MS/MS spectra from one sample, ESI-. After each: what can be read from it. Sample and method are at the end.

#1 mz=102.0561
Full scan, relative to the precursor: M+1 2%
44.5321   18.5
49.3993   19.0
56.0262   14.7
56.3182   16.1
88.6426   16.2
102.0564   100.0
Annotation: Composition C4H8NO2-; not identified further. This scan alone may not settle the call. Retention time: 363 s. Collision energy 77.

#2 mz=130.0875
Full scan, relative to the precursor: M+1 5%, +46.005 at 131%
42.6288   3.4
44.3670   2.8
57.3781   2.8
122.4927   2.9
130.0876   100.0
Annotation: Composition C6H12NO2-; not identified further. This scan alone may not settle the call. Retention time: 366 s. Collision energy 77.

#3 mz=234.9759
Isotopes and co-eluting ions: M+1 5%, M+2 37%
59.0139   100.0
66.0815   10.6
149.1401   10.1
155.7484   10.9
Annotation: Reads as inorganic or metal-containing ion. This scan alone may not settle the call. Confidence 0.78. Retention time: 362 s. Collision energy 77.

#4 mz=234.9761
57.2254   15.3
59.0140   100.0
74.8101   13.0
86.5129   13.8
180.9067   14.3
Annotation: Reads as inorganic or metal-containing ion. This scan alone may not settle the call. Confidence 0.78. Retention time: 366 s. Collision energy 77.

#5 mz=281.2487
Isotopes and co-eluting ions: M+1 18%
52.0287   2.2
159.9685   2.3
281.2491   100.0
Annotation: Composition C18H33O2-; not identified further. This scan alone may not settle the call. Retention time: 364 s. Collision energy 77.

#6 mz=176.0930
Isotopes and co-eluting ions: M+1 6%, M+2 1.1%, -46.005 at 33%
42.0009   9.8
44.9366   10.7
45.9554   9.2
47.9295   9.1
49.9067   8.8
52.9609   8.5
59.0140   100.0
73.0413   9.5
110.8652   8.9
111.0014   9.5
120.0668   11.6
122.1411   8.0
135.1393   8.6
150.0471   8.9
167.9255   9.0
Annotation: Ion formula probably C7H14NO4-. Confidence 0.90. Retention time: 364 s. Collision energy 77.
Peaks:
  120.0668 C4H10NO3- (loss of C3H4O)
  59.0140 C2H3O2-

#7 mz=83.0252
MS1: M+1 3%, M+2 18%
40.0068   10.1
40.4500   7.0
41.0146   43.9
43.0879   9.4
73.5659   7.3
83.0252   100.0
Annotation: Ion C3H3N2O-, likely [M-H]- of C3H4N2O; structure open. Confidence 0.98. Retention time: 365 s. Collision energy 77.
Structure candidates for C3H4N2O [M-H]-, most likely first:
  N-cyanoacetamide, CC(=O)NC#N (45%)
  other (55%)

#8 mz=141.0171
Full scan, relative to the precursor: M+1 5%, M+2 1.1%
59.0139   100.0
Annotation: Ion formula probably C4H6NaO4-. Another ion of the same compound would help confirm this. Confidence 0.86. Retention time: 366 s. Collision energy 77.
Peaks:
  59.0139 C2H3O2- (loss of C2H3NaO2)

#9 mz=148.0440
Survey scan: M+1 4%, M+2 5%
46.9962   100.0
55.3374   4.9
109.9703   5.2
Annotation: Tentatively Methionine, CSCCC(N)C(=O)O (C5H11NO2S, [M-H]-). This scan alone may not settle the call. Confidence 0.56. Retention time: 366 s. Collision energy 77.
Structure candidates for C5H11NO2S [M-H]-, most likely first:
  Methionine, CSCCC(N)C(=O)O (56%)
  other (44%)
Peaks:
  46.9962 CH3S-

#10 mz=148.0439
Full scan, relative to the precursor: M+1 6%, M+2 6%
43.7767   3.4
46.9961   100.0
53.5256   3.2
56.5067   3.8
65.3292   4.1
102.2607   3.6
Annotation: Tentatively Methionine, CSCCC(N)C(=O)O (C5H11NO2S, [M-H]-). This scan alone may not settle the call. Confidence 0.67. Retention time: 362 s. Collision energy 77.
Structure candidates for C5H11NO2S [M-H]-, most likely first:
  Methionine, CSCCC(N)C(=O)O (67%)
  other (33%)
Peaks:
  46.9961 CH3S-

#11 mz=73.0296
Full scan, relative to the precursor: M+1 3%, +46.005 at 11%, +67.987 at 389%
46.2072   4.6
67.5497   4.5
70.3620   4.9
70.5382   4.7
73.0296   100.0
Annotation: Ion formula probably C3H5O2-. This scan alone may not settle the call. Retention time: 364 s. Collision energy 77.

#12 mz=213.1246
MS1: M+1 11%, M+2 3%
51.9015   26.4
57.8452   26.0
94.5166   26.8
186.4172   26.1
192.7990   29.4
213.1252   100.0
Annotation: Composition C10H17N2O3-; not identified further. This scan alone may not settle the call. Much of the strong signal is not assigned to this ion. Retention time: 363 s. Collision energy 77.

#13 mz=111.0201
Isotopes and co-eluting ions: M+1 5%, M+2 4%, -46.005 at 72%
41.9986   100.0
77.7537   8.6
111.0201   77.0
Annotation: Composition C4H3N2O2-; not identified further. This scan alone may not settle the call. Confidence 0.98. Retention time: 364 s. Collision energy 77.
Peaks:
  111.0201 C4H3N2O2- precursor
  41.9986 CNO- (loss of C3H3NO)

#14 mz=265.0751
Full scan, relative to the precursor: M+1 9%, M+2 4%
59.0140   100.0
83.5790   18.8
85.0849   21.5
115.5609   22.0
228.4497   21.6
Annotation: Ion formula probably C10H17O6S-. This scan alone may not settle the call. Confidence 0.82. Retention time: 363 s. Collision energy 77.
Peaks:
  59.0140 C2H3O2-

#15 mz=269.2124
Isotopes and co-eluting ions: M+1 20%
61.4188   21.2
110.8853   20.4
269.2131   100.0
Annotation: Composition C16H29O3-; not identified further. This scan alone may not settle the call. Retention time: 364 s. Collision energy 77.

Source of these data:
Species: Escherichia coli
Instrument: Thermo Orbitrap Exploris 240
Preparation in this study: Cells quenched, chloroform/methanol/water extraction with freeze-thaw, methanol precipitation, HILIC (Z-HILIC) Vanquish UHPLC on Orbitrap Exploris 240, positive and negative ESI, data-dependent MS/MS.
Strain: clinical isolate
Dose: 4x MIC
Material: bacterial cell pellet
Time: 0 h
Dataset: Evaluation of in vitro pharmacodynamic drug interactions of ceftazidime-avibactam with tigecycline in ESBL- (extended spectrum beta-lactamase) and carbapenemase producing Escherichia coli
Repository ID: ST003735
